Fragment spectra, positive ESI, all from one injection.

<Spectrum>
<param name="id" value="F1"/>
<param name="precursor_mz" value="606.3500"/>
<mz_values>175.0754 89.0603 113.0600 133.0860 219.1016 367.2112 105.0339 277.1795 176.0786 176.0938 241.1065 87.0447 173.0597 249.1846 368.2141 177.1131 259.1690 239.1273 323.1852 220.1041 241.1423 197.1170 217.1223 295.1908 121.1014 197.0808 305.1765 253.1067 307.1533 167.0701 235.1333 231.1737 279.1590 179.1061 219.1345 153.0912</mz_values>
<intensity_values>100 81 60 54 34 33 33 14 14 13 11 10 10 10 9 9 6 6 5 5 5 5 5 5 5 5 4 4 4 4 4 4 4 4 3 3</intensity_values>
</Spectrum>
Low-mass fragments fit 113.0600 C6H9O2+, 89.0603 C4H9O2+, 87.0447 C4H7O2+. Commonly read as 89.0603 (polyethylene glycol unit), though other structures fit. Eluted at 646 s.

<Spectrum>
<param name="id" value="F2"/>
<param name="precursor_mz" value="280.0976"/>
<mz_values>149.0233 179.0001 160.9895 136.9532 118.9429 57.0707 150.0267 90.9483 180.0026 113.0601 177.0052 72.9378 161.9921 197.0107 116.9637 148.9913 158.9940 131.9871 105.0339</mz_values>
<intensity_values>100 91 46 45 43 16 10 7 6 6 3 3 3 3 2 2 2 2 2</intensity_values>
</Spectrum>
Low-mass fragments fit 113.0601 C6H9O2+, 57.0707 C4H9+. Eluted at 629 s.

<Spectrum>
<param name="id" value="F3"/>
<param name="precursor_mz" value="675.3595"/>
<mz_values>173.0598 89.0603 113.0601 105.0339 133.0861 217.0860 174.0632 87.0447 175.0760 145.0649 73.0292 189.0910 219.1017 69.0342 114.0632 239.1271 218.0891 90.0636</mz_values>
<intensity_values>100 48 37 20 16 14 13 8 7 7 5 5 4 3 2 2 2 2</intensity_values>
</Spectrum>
Low-mass fragments fit 113.0601 C6H9O2+, 89.0603 C4H9O2+, 87.0447 C4H7O2+, 73.0292 C3H5O2+. Commonly read as 89.0603 (polyethylene glycol unit), though other structures fit. Eluted at 628 s.

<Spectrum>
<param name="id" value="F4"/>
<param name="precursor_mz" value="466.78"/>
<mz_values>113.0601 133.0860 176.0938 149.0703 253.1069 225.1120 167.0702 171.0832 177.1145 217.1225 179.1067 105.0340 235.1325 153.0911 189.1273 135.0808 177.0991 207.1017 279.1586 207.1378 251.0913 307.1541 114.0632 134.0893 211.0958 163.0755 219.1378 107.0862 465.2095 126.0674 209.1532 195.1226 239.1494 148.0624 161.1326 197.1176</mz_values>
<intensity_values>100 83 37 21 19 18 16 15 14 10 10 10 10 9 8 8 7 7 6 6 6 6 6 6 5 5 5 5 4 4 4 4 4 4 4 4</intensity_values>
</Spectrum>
Low-mass fragments fit 135.0808 C9H11O+, 113.0601 C6H9O2+. Eluted at 626 s.

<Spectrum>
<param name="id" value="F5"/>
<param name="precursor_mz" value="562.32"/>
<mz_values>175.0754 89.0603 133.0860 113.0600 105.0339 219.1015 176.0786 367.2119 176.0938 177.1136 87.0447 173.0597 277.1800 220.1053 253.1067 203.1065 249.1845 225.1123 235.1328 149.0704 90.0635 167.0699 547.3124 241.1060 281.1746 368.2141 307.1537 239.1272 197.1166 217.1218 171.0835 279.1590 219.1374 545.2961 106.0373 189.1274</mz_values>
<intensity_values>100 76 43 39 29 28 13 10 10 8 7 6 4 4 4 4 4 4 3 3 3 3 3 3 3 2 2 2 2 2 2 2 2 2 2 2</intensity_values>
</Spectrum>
Low-mass fragments fit 113.0600 C6H9O2+, 89.0603 C4H9O2+, 87.0447 C4H7O2+. Commonly read as 89.0603 (polyethylene glycol unit), though other structures fit. Eluted at 645 s.

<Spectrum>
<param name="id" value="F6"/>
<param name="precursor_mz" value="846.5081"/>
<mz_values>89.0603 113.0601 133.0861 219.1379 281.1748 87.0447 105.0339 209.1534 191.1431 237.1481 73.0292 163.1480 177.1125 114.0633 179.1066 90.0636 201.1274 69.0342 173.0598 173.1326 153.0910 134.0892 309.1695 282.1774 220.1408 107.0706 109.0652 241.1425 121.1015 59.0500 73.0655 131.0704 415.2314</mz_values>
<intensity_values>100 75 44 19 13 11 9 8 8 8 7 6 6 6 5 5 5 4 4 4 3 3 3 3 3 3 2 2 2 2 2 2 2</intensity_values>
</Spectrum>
Low-mass fragments fit 113.0601 C6H9O2+, 89.0603 C4H9O2+, 87.0447 C4H7O2+, 73.0292 C3H5O2+. Commonly read as 89.0603 (polyethylene glycol unit), though other structures fit. Eluted at 629 s.

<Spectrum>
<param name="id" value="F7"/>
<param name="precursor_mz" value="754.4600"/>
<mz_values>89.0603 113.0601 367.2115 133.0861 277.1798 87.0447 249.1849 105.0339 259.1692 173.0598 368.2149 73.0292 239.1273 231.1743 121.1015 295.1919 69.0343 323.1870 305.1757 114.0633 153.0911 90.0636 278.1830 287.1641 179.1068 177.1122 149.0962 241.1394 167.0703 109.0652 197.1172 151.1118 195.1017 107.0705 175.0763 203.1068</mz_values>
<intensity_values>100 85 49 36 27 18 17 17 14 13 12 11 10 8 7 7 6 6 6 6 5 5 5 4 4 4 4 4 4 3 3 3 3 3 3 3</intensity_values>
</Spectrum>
Low-mass fragments fit 121.1015 C9H13+, 113.0601 C6H9O2+, 89.0603 C4H9O2+, 87.0447 C4H7O2+, 73.0292 C3H5O2+, 69.0343 C4H5O+. Commonly read as 89.0603 (polyethylene glycol unit), though other structures fit. Eluted at 640 s.

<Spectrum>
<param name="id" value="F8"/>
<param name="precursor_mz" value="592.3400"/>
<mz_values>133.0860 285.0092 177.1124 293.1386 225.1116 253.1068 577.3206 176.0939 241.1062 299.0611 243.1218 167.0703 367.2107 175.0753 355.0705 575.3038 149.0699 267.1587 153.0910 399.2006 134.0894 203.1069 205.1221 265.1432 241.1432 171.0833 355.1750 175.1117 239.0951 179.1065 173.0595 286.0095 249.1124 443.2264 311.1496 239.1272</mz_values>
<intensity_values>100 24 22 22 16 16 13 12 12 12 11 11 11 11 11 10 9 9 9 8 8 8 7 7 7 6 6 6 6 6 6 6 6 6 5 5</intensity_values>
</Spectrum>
Likely siloxane background ion. This scan alone may not settle the call. Eluted at 644 s.

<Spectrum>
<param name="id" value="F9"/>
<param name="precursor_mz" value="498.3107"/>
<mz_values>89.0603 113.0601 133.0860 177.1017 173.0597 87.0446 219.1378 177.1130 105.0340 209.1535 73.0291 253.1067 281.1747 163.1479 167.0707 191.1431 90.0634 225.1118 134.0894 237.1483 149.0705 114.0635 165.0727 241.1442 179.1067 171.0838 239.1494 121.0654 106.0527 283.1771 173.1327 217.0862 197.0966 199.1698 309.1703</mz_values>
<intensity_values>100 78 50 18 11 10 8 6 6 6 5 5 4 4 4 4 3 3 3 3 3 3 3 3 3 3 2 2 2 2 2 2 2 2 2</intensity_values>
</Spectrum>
Low-mass fragments fit 113.0601 C6H9O2+, 89.0603 C4H9O2+, 87.0446 C4H7O2+. Commonly read as 89.0603 (polyethylene glycol unit), though other structures fit. Eluted at 645 s.

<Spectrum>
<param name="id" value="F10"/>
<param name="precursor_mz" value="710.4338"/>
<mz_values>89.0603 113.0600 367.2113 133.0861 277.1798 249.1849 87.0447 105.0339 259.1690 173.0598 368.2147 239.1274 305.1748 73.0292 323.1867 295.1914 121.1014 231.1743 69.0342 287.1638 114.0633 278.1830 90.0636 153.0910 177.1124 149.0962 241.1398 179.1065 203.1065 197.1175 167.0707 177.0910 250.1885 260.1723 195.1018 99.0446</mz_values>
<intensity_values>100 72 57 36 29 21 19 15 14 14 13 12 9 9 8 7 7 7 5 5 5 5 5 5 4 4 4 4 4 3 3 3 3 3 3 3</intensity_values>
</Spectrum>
Low-mass fragments fit 121.1014 C9H13+, 113.0600 C6H9O2+, 89.0603 C4H9O2+, 87.0447 C4H7O2+, 73.0292 C3H5O2+, 69.0342 C4H5O+. Commonly read as 89.0603 (polyethylene glycol unit), though other structures fit. Eluted at 640 s.

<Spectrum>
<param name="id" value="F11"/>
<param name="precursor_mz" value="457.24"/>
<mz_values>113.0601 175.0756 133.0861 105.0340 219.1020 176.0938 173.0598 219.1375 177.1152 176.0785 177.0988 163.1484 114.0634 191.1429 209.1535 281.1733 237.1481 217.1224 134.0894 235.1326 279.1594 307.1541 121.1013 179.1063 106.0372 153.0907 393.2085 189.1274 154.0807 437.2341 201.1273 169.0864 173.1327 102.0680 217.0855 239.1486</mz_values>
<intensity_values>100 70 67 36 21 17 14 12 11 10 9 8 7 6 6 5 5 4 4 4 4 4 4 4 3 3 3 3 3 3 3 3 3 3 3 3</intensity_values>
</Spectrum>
Low-mass fragments fit 163.1484 C12H19+, 113.0601 C6H9O2+. Eluted at 633 s.

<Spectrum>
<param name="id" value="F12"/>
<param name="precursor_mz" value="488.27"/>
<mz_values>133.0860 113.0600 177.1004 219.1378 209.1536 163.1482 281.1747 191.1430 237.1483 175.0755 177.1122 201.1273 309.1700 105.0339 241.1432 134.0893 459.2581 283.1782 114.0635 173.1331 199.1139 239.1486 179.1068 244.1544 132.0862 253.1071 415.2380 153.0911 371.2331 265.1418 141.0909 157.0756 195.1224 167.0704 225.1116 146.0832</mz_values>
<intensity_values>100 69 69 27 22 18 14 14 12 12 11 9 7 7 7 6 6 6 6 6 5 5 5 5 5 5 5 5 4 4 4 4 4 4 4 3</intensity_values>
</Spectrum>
Low-mass fragments fit 173.1331 C13H17+, 113.0600 C6H9O2+. Eluted at 642 s.

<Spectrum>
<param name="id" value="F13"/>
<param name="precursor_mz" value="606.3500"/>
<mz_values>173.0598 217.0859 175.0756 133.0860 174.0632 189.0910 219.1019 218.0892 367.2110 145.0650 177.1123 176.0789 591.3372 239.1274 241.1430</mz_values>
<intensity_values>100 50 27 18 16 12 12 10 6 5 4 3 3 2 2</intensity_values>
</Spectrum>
No annotation. Eluted at 624 s.

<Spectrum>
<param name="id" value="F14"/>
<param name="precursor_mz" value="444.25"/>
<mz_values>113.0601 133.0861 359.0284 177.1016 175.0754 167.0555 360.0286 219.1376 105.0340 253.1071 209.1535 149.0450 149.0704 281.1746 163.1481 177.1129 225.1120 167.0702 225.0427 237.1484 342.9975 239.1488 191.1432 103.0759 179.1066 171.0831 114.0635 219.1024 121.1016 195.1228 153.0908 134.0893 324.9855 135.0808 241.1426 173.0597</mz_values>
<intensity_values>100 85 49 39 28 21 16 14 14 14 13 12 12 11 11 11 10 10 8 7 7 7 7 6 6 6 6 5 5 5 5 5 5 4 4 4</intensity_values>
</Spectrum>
Low-mass fragments fit 121.1016 C9H13+, 113.0601 C6H9O2+, 103.0759 C5H11O2+. Eluted at 637 s.

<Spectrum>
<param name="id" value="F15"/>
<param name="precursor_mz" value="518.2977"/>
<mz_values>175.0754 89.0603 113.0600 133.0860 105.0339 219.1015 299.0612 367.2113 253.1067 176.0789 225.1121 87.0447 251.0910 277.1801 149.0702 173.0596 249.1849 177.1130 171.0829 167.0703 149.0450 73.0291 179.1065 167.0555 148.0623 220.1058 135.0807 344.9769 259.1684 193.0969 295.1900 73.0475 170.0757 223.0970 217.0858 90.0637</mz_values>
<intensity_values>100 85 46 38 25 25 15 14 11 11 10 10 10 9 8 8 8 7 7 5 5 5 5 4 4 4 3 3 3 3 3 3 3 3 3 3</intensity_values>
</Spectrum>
Low-mass fragments fit 113.0600 C6H9O2+, 89.0603 C4H9O2+, 87.0447 C4H7O2+. Commonly read as 89.0603 (polyethylene glycol unit), though other structures fit. Eluted at 628 s.

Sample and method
Source: Theonella swinhoei
MS platform: Q Exactive
Preparation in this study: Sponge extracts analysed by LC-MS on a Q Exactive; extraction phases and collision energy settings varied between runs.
Data set: Theonella swinhoei (white chemotype)
Accession: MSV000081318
